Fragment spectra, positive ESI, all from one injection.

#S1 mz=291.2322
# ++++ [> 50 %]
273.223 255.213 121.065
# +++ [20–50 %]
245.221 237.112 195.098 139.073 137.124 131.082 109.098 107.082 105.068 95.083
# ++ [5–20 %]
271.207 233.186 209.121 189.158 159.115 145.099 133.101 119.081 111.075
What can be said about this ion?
Ion formula C19H31O2+; adduct and structure open. Some main peaks are unassigned, so the spectrum may be mixed. tR 4.4 min.

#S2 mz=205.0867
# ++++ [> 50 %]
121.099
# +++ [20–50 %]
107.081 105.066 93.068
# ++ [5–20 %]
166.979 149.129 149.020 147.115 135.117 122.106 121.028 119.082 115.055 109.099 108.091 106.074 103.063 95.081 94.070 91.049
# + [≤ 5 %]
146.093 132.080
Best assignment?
Ion formula probably C12H13O3+. The call may need more than this one scan. Some main peaks are unassigned, so the spectrum may be mixed. tR 4.6 min.

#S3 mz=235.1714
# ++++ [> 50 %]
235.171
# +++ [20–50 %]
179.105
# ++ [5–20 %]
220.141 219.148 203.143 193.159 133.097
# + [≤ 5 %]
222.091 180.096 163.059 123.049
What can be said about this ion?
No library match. Formula candidates: C15H23O2+, score 0.13. Mass differences fit CH4O to 203.143, C2H2O to 193.159. tR 4.3 min.

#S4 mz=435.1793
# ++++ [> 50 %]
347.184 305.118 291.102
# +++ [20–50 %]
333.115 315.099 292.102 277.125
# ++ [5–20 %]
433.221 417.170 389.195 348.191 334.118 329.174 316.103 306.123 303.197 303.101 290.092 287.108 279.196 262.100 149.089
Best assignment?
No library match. Formula candidates: C18H31N2O8S+, score 0.14. tR 4.6 min.

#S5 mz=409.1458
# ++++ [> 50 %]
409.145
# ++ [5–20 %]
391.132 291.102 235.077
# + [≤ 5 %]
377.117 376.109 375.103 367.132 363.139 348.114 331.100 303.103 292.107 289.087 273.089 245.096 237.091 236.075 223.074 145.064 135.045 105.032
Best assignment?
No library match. Formula candidates: C27H21O4+, score 0.67; C19H25N2O6S+, score 0.23. Under C27H21O4+: peaks explained: 391.132 C27H19O3+, 377.117 C26H17O3+, 375.103 C26H15O3+, 367.132 C25H19O3+, 363.139 C26H19O2+, 303.103 C20H15O3+, 291.102 C19H15O3+, 289.087 C19H13O3+, 273.089 C19H13O2+, 245.096 C18H13O+, 237.091 C16H13O2+, 235.077 C16H11O2+, 223.074 C15H11O2+, 145.064 C10H9O+, 135.045 C8H7O2+, 105.032 C7H5O+. Mass differences fit H2O to 391.132, CH4O to 377.117, C2H2O to 367.132, CH2O2 to 363.139. tR 4.7 min.

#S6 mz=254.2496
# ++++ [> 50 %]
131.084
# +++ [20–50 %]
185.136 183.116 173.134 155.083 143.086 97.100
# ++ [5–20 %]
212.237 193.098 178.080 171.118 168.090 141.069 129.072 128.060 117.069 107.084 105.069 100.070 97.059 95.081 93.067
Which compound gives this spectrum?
Ion formula probably C16H32NO+. Some main peaks are unassigned, so the spectrum may be mixed. tR 4.8 min.

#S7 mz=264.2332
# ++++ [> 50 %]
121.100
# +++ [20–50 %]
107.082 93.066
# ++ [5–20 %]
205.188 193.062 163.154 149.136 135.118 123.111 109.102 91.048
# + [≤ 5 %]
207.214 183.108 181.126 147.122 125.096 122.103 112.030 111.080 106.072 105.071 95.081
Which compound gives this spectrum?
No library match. Formula candidates: C17H30NO+, score 0.37. By mass alone: 135.118 C10H15+. tR 4.4 min.

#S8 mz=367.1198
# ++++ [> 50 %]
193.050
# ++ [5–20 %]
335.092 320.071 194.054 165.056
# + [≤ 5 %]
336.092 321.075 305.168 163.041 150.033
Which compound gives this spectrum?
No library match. No formula scored well. Mass differences fit CH4O to 335.092. tR 4.4 min.

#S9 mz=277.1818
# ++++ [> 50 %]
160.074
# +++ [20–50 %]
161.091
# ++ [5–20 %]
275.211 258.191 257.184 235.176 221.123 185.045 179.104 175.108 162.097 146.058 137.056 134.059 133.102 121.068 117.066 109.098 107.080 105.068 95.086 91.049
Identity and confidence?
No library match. No formula scored well. By mass alone: 107.080 C3H11N2O2+, 95.086 C7H11+. tR 4.3 min.

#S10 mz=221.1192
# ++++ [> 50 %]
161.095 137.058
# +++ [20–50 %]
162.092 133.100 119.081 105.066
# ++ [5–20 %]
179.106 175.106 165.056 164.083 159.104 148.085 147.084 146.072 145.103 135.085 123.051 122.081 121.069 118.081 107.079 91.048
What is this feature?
C13H17O3+; most likely C13H16O3 as [M+H]+. No structure assigned. Some main peaks are unassigned, so the spectrum may be mixed. tR 4.3 min.

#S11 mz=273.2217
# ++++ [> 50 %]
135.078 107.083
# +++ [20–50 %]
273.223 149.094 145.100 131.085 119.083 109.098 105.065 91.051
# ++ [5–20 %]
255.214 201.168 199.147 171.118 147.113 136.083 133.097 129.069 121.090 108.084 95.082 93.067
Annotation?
Ion formula probably C19H29O+. Some main peaks are unassigned, so the spectrum may be mixed. tR 4.6 min.

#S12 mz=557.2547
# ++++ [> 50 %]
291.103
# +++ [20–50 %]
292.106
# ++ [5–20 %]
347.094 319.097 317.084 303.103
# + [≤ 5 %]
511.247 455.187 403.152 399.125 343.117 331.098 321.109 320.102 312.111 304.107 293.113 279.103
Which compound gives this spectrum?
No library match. Formula candidates: C26H41N2O9S+, score 0.15; C27H42O10P+, score 0.12. tR 4.7 min.

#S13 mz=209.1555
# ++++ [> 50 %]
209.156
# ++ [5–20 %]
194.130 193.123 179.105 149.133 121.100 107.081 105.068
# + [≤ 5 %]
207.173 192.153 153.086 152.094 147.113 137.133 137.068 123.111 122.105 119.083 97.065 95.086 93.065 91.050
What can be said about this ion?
Ion formula probably C13H21O2+. tR 4.2 min.

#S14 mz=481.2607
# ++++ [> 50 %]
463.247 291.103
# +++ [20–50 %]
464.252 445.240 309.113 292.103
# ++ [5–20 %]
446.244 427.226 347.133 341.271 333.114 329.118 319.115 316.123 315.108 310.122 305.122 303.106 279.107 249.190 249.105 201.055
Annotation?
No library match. No formula scored well. Mass differences fit H2O to 463.247, 2 H2O to 445.240. tR 4.3 min.

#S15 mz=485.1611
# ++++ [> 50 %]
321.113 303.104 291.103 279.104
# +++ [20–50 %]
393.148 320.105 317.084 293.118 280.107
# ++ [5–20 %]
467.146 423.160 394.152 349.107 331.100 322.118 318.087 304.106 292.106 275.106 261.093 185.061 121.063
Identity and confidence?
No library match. Formula candidates: C29H25O7+, score 0.22; C22H30O10P+, score 0.19. Mass differences fit H2O to 467.146. tR 4.5 min.

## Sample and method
Source: Streptomyces sp. QL37
MS platform: microTOF LC
Preparation in this study: Culture extracts diluted 1:10 and analysed by microTOF LC-MS; media controls diluted 1:10 or 1:100.
Genotype: empty vector pSET152
Medium: minimal medium (MM)
Study: Streptomyces species QL37 standards
Keywords: standards, pure compounds
MassIVE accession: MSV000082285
